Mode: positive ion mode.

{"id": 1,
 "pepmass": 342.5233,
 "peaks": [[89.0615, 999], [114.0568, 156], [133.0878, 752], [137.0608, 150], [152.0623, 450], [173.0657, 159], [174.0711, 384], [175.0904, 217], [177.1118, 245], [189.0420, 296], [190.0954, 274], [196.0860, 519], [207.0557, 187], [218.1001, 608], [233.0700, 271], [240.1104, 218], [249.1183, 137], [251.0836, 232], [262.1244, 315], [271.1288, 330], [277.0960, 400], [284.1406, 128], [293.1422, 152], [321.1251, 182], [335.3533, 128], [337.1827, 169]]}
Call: No annotation. RT = 207 s

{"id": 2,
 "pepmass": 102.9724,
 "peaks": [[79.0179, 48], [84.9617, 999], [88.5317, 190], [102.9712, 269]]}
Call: Likely inorganic or metal-containing ion. A better scan would help confirm this. RT = 179 s

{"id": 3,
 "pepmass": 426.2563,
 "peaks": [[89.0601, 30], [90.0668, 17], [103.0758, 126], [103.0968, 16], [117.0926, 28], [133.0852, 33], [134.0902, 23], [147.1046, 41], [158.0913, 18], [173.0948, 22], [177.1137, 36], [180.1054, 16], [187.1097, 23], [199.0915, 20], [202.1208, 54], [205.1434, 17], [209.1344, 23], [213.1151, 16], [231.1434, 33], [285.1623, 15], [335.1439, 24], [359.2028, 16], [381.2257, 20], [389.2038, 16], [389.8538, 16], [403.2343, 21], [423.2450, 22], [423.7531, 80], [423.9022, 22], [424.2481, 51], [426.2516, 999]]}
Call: No confident match or formula. RT = 263 s

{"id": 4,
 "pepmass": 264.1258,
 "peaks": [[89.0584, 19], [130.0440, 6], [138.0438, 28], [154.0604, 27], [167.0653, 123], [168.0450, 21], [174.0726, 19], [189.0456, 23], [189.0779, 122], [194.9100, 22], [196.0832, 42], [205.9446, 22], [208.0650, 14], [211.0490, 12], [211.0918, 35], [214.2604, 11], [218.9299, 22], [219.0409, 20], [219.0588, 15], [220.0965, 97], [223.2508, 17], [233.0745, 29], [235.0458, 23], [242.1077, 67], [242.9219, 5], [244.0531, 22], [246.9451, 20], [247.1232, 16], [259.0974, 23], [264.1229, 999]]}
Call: Neutral losses: C4H8 to 208.0650. RT = 157 s

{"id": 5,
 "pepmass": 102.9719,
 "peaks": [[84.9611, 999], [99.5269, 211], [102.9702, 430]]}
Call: Likely inorganic or metal-containing ion. A better scan would help confirm this. RT = 298 s

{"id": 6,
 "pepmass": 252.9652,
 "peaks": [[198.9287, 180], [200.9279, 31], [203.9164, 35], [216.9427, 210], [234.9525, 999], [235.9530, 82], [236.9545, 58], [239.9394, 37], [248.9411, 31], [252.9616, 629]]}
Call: Likely inorganic or metal-containing ion. RT = 152 s

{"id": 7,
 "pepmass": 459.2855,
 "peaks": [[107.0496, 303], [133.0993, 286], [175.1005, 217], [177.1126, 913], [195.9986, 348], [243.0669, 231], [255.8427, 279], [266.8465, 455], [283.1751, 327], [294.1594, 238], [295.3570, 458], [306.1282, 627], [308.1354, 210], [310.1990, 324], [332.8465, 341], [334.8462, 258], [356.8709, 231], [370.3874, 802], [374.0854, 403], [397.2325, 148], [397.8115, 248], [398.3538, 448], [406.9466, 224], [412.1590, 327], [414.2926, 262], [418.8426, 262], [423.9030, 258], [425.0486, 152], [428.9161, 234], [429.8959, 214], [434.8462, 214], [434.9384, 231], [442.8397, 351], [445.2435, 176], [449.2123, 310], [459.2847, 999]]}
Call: Ion formula probably C20H43O11+. A better scan would help confirm this. Much of the strong signal is not assigned to this ion. RT = 164 s

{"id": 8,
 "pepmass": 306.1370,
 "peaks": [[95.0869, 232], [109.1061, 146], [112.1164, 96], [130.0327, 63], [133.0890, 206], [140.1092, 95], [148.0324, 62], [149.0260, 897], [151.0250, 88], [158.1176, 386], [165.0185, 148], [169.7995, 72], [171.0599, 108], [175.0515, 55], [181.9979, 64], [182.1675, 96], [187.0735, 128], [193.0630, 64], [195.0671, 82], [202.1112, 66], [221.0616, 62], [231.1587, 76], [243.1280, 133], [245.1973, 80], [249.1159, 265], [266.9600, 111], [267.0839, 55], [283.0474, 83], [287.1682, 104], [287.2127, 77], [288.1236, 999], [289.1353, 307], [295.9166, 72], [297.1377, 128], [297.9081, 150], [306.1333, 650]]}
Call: Candidate ion formulas, none certain: C13H24NO5S+ (70% of fragment height). The first would be C13H23NO5S as [M+H]+. If C13H24NO5S+: peaks explained: 288.1236 C13H22NO4S+, 249.1159 C11H21O4S+, 231.1587 C12H23O4+, 221.0616 C12H13O2S+, 187.0735 C12H11O2+, 165.0185 C8H5O4+, 158.1176 C8H16NO2+, 149.0260 C5H9O3S+, 130.0327 C5H8NOS+, 95.0869 C7H11+. RT = 172 s

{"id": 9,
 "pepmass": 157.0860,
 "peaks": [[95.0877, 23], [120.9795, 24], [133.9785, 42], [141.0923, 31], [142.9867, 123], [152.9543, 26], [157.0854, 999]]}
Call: Likely inorganic or metal-containing ion. RT = 152 s

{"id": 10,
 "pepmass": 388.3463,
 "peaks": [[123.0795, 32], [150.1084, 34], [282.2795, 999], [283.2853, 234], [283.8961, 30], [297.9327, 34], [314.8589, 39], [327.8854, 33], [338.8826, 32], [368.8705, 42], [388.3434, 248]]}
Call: Candidate ion formulas, none certain: C22H46NO4+ (40% of fragment height). RT = 404 s

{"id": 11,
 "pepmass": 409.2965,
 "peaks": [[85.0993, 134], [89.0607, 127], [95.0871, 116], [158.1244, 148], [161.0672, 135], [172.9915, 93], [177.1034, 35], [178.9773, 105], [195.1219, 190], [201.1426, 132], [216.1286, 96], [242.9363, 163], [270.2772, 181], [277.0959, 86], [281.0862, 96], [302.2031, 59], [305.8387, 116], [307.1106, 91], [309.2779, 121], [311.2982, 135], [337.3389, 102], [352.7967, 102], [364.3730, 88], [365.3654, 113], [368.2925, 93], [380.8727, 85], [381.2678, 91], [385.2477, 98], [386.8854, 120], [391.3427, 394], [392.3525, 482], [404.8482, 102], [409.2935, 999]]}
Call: Neutral losses: C2H4 to 381.2678. RT = 442 s

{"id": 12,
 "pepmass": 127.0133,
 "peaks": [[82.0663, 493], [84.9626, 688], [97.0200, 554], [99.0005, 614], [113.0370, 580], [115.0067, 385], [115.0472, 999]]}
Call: Likely inorganic or metal-containing ion. A better scan would help confirm this. RT = 131 s

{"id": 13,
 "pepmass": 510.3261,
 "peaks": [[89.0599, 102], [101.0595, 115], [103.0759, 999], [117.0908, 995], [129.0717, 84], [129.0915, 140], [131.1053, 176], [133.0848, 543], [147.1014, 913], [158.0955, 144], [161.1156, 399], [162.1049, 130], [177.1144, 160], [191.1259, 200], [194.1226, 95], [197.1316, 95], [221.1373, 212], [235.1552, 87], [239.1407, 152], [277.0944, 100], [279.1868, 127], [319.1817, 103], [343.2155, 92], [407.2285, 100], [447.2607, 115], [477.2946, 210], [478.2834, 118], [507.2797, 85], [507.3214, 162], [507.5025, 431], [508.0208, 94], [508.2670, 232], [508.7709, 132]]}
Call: Candidate ion formulas, none certain: C24H48NO10+ (79% of fragment height). RT = 282 s

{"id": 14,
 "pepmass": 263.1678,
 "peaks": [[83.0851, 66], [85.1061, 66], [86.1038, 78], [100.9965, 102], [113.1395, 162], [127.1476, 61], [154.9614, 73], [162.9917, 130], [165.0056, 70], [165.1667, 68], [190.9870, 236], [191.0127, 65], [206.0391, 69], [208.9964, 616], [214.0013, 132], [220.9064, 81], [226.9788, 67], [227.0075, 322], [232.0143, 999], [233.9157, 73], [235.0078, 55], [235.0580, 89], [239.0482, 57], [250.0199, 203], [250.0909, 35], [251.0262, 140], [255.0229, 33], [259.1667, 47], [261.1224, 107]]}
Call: Not annotated. RT = 439 s

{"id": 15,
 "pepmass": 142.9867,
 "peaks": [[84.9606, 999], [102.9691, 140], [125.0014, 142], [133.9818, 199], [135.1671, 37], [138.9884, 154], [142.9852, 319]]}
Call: Likely inorganic or metal-containing ion. RT = 252 s

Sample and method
Organism or sample type: Homo sapiens
MS platform: maXis
Study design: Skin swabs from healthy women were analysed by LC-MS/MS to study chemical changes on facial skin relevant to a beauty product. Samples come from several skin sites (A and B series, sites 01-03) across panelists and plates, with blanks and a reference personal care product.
Method: C18 reverse phase, ESI positive, maXis
Material: facial skin swab
Extract: ethanol-water 1:1
Clinical group: healthy
Data set: Shiseido skin samples
Accession: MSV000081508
